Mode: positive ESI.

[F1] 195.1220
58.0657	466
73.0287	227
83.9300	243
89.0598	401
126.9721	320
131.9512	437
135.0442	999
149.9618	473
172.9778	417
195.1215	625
By mass alone: 89.0598 C4H9O2+, 58.0657 C3H8N+. Possible markers: 89.0598 (polyethylene glycol unit). No formula scored well. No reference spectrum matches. tR 145 s.

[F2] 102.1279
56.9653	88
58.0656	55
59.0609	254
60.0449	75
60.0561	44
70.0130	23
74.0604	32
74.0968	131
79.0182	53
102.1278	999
Ion C6H16N+, likely [M+H]+ of C6H15N; structure open. tR 331 s.

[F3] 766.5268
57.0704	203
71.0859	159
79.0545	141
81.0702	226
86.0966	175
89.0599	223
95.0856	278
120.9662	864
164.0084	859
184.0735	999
By mass alone: 95.0856 C7H11+, 89.0599 C4H9O2+, 86.0966 C5H12N+, 81.0702 C6H9+, 79.0545 C6H7+, 71.0859 C5H11+, 57.0704 C4H9+. Possible markers: 89.0599 (polyethylene glycol unit). No formula scored well. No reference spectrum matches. tR 407 s.

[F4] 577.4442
57.0704	999	C4H9+
71.0859	828	C5H11+
81.0701	573	C6H9+
85.1014	492	C6H13+
95.0856	825	C7H11+
109.1014	281	C8H13+
155.1432	420	C10H19O+
383.3160	676	C23H43O4+
405.2979	505	C23H42NaO4+
577.4444	642	C33H62NaO6+ precursor
Best ion formula, uncertain: C33H62NaO6+. tR 415 s.

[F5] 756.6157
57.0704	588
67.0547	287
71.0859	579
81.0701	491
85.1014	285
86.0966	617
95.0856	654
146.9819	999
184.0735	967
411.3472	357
By mass alone: 95.0856 C7H11+, 86.0966 C5H12N+, 85.1014 C6H13+, 81.0701 C6H9+, 71.0859 C5H11+, 67.0547 C5H7+, 57.0704 C4H9+. No formula scored well. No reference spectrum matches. tR 427 s.

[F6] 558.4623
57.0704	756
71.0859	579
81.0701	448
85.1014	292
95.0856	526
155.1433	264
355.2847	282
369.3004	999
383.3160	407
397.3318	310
By mass alone: 155.1433 C10H19O+, 95.0856 C7H11+, 85.1014 C6H13+, 81.0701 C6H9+, 71.0859 C5H11+, 57.0704 C4H9+. No formula scored well. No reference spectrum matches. tR 466 s.

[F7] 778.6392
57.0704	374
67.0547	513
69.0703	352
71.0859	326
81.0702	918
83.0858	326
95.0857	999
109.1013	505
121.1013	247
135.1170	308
By mass alone: 135.1170 C10H15+, 121.1013 C9H13+, 109.1013 C8H13+, 95.0857 C7H11+, 83.0858 C6H11+, 81.0702 C6H9+, 71.0859 C5H11+, 69.0703 C5H9+, 67.0547 C5H7+, 57.0704 C4H9+. No formula scored well. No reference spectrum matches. tR 470 s.

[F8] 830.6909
57.0704	292	C4H9+
67.0546	495	C5H7+
81.0701	999	C6H9+
83.0857	277	C6H11+
93.0700	482	C7H9+
95.0856	963	C7H11+
107.0856	321	C8H11+
109.1014	582	C8H13+
121.1014	373	C9H13+
135.1170	291	C10H15+
Best ion formula, uncertain: C51H92NO7+. Another ion of the same compound would help confirm this. (p = 0.51). tR 471 s.

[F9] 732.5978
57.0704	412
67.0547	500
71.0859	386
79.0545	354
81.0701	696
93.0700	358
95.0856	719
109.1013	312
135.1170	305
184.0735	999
By mass alone: 135.1170 C10H15+, 109.1013 C8H13+, 95.0856 C7H11+, 93.0700 C7H9+, 81.0701 C6H9+, 79.0545 C6H7+, 71.0859 C5H11+, 67.0547 C5H7+, 57.0704 C4H9+. No formula scored well. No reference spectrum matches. tR 471 s.

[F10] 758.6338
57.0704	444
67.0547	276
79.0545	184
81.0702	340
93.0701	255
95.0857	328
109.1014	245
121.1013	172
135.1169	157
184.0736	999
By mass alone: 135.1169 C10H15+, 121.1013 C9H13+, 109.1014 C8H13+, 95.0857 C7H11+, 93.0701 C7H9+, 81.0702 C6H9+, 79.0545 C6H7+, 67.0547 C5H7+, 57.0704 C4H9+. Formula candidates: C44H88NO6S+ 0.18. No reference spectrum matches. tR 475 s.

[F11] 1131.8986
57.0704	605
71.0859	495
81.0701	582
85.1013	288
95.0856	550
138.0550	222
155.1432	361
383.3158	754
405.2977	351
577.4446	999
By mass alone: 155.1432 C10H19O+, 138.0550 C7H8NO2+, 95.0856 C7H11+, 85.1013 C6H13+, 81.0701 C6H9+, 71.0859 C5H11+, 57.0704 C4H9+. No formula scored well. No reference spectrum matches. tR 496 s.

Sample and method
Instrument: Q Exactive
Method: C18 positive mode DDA Q Exactive
Run type: blank
Dataset: Maternal Infant Mouse Antibiotics
